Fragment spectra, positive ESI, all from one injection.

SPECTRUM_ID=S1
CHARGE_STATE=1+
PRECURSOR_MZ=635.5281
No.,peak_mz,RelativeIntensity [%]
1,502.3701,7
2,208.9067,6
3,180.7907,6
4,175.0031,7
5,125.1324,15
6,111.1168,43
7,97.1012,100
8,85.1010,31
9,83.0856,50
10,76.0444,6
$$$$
Low-mass fragments fit 125.1324 C9H17+, 111.1168 C8H15+, 97.1012 C7H13+, 85.1010 C6H13+, 83.0856 C6H11+. Tentative formulas, best first: C36H75O6S+, score 0.39. Retention time: 7.1 min.

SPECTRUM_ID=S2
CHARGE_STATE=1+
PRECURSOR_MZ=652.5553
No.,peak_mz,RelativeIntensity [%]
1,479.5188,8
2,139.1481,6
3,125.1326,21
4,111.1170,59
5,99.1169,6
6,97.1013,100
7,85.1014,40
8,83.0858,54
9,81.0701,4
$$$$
Low-mass fragments fit 139.1481 C10H19+, 125.1326 C9H17+, 111.1170 C8H15+, 99.1169 C7H15+, 97.1013 C7H13+, 85.1014 C6H13+, 83.0858 C6H11+. Retention time: 7.2 min.

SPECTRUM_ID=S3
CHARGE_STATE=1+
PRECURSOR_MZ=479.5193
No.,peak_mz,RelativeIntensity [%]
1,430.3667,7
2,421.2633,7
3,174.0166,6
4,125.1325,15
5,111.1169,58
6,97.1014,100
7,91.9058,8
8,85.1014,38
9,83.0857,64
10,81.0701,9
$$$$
Ion C33H67O+, likely [M+H]+ of C33H66O; structure open. (p = 0.84). Retention time: 7.2 min.
Annotated peaks: m/z 81.0701 C6H9+; m/z 83.0857 C6H11+; m/z 85.1014 C6H13+; m/z 97.1014 C7H13+; m/z 111.1169 C8H15+; m/z 125.1325 C9H17+

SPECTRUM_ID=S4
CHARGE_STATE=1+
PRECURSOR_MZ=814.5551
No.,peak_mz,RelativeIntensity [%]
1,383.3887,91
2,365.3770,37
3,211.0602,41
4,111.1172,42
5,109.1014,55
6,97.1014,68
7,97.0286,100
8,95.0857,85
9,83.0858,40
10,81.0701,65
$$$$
Ion formula probably C42H82NNaO10P+. This ion alone may not settle the call. (p = 0.69). Retention time: 7.2 min.
Annotated peaks: m/z 81.0701 C6H9+; m/z 83.0858 C6H11+; m/z 95.0857 C7H11+; m/z 97.0286 C5H5O2+; m/z 97.1014 C7H13+; m/z 109.1014 C8H13+; m/z 111.1172 C8H15+; m/z 211.0602 C10H11O5+; m/z 365.3770 C25H49O+; m/z 383.3887 C25H51O2+

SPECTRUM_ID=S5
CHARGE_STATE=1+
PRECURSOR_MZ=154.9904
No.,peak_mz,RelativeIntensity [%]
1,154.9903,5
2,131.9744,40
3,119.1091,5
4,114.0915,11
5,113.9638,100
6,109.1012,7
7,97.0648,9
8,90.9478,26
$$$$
Probably not a sample metabolite as such: iron adduct ion, FeC4H7N2O+. (p = 0.92). Retention time: 7.2 min.

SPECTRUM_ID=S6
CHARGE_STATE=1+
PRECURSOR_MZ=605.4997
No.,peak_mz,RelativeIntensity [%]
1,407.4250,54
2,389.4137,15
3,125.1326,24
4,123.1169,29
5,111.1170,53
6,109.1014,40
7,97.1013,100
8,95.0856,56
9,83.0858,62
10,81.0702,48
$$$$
[M+H]+ of C34H68O8; a weak lead is CC(O)CCCCCCCCCCCCCCCCCCCCCCCC(O)CCOC1OC(CO)C(O)C(O)C1O or something close to it. (p = 0.55). Retention time: 7.2 min.
Candidates for C34H68O8 [M+H]+, with the chance of each: CC(O)CCCCCCCCCCCCCCCCCCCCCCCC(O)CCOC1OC(CO)C(O)C(O)C1O 0.55; CC(CCCCCCCCCCCCCCCCCCCCCCCC(O)CCO)OC1OC(CO)C(O)C(O)C1O (in silico) 0.03; not listed 0.42
Annotated peaks: m/z 81.0702 C6H9+; m/z 83.0858 C6H11+; m/z 95.0856 C7H11+; m/z 97.1013 C7H13+; m/z 109.1014 C8H13+; m/z 111.1170 C8H15+; m/z 125.1326 C9H17+; m/z 407.4250 C28H55O+

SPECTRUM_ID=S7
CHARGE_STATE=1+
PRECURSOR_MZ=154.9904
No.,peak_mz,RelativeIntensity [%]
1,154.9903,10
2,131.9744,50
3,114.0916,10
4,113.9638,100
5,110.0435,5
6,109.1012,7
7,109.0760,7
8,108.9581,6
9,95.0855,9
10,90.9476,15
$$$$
Probably not a sample metabolite as such: iron adduct ion, FeC4H7N2O+. (p = 0.92). Retention time: 7.3 min.

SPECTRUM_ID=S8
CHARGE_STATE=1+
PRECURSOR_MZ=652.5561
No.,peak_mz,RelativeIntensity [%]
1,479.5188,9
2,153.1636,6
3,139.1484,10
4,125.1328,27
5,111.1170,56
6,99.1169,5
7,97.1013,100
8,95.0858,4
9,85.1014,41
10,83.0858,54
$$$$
Low-mass fragments fit 153.1636 C11H21+, 139.1484 C10H19+, 125.1328 C9H17+, 111.1170 C8H15+, 99.1169 C7H15+, 97.1013 C7H13+, 85.1014 C6H13+, 83.0858 C6H11+. Tentative formulas, best first: C45H70N3+, score 0.17. Retention time: 7.3 min.

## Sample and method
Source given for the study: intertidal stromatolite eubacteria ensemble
Mass spectrometer: Q Exactive
Preparation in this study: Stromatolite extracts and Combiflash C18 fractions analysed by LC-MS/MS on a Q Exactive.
Run details: setting: intertidal pool
Data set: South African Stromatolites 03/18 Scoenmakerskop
